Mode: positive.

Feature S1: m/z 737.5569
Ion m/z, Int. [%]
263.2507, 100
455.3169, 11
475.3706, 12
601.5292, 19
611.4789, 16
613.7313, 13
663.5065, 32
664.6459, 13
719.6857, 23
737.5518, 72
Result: Candidate ion formulas, none certain: C42H78N2O6P+ (49% of fragment height). Eluted at 81.6 min.

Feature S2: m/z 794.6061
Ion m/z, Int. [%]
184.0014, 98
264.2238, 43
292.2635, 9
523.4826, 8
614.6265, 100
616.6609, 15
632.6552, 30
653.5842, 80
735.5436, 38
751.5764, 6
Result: Ion formula probably C46H85NO7P+. This scan alone may not settle the call. Eluted at 58.7 min.

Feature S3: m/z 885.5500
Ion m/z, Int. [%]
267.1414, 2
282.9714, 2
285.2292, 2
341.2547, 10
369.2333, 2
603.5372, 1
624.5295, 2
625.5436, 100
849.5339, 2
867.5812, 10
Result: Tentatively the lipid PI 38:5 (C47H81O13P, [M+H]+). This scan alone may not settle the call. Eluted at 25.6 min.

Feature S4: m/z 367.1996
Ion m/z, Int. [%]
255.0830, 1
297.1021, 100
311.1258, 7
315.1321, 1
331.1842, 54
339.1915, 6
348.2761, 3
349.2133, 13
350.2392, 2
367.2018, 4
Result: Ion formula probably C22H27N2O3+. Much of the strong signal is not assigned to this ion. Eluted at 15.0 min.

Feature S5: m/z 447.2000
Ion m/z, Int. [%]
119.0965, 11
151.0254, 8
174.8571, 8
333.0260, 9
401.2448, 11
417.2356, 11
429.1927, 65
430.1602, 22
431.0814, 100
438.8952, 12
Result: Ion formula probably C24H31O8+. Much of the strong signal is not assigned to this ion. Eluted at 7.8 min.

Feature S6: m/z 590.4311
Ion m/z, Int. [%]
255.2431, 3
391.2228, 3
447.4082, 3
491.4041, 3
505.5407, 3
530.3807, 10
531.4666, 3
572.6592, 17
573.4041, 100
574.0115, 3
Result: Losses from the precursor: NH3 to 573.4041. Candidate ion formulas, none certain: C37H56N3O3+ (37% of fragment height). Eluted at 88.0 min.

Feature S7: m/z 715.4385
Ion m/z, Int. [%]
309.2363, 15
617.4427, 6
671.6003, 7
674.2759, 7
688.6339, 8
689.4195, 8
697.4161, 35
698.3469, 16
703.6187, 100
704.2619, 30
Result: Ion formula probably C41H63O10+. Much of the strong signal is not assigned to this ion. Eluted at 0.7 min.

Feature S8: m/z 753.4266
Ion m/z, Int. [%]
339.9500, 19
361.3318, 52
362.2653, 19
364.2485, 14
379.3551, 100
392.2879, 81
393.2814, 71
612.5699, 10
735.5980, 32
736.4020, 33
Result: Losses from the precursor: NH3 to 736.4020. Candidate ion formulas, none certain: C34H65N4O12S+ (73% of fragment height). Eluted at 60.9 min.

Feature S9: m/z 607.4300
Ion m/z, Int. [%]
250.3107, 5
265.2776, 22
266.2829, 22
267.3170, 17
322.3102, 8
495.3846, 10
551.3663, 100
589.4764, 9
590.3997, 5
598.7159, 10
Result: Candidate ion formulas, none certain: C34H59N2O7+ (35% of fragment height). Eluted at 87.3 min.

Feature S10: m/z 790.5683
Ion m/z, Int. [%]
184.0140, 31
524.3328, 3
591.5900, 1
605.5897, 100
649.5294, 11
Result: Tentatively the lipid PC O-38:7 (C46H81NO7P, [M]+). Eluted at 37.5 min.
Peaks:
  m/z 605.5897 C43H75N+•
  m/z 649.5294 C40H74O4P+

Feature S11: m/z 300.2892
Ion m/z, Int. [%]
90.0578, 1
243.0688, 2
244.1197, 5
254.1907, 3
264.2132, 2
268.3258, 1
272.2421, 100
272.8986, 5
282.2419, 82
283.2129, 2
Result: Ion formula probably C18H38NO2+. Much of the strong signal is not assigned to this ion. Eluted at 19.2 min.

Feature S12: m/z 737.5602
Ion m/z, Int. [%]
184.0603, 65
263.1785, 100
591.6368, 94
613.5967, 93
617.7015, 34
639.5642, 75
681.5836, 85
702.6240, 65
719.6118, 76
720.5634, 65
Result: Ion formula probably C42H78N2O6P+. This scan alone may not settle the call. Eluted at 57.3 min.

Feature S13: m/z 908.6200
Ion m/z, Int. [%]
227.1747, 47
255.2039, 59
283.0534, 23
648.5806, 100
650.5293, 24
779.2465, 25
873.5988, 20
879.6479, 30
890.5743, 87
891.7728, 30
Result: Ion formula probably C47H91NO13P+. Much of the strong signal is not assigned to this ion. Eluted at 28.8 min.

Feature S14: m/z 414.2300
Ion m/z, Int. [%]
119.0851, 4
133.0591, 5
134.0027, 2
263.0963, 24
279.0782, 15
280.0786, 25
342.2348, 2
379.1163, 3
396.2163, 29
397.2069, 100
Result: No annotation. Eluted at 12.6 min.

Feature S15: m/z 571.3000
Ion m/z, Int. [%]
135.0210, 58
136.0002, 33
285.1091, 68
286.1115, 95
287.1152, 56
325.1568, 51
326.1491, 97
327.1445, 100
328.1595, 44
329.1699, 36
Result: Candidate ion formulas, none certain: C26H48N2NaO8S+ (94% of fragment height). Eluted at 12.9 min.

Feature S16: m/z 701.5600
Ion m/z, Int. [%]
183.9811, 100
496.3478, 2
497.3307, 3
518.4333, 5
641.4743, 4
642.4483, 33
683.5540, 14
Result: Ion formula probably C39H78N2O6P+. This scan alone may not settle the call. Eluted at 32.5 min.

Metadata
Species: Homo sapiens
Instrument: LTQ Orbitrap Velos
Study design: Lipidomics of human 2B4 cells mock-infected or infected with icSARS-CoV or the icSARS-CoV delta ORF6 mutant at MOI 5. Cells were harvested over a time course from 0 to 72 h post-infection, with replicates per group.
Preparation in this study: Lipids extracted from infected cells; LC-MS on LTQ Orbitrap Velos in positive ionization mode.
Sample: material: cells; strain: 2B4; dose: MOI 5; method: lipidomics, positive ionization, LTQ Orbitrap Velos; treatment: icSARS-CoV infection; time: 36 h post-infection
Title: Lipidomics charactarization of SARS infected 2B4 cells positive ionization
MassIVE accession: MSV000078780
